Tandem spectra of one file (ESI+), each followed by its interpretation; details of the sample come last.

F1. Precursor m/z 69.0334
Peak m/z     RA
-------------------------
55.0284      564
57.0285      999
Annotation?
Ion formula probably C4H5O+. Possibly formed in the source. Observed at 1.5 min.

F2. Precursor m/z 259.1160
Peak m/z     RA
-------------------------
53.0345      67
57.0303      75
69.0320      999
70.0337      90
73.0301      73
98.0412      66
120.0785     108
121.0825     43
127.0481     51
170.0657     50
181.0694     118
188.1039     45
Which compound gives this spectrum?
Ion formula probably C12H19O6+. Observed at 1.5 min.
Peak formulas, by exact mass: m/z 69.0320 C4H5O+ (loss of C8H14O5) | m/z 181.0694 C6H13O6+ (loss of C6H6)

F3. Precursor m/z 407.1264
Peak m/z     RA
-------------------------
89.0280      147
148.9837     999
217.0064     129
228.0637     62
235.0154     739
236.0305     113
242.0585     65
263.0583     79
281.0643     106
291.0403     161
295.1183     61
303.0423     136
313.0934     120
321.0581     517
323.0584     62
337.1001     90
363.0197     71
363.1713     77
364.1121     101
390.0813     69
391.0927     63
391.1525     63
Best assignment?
Candidate ion formulas, none certain: C19H23N2O6S+, score 0.22. Observed at 1.5 min.

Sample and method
Sample origin: Antarctic bacteria
Instrument: Agilent QTOF
Treatment: sodium nitroprusside (SNP)
Project: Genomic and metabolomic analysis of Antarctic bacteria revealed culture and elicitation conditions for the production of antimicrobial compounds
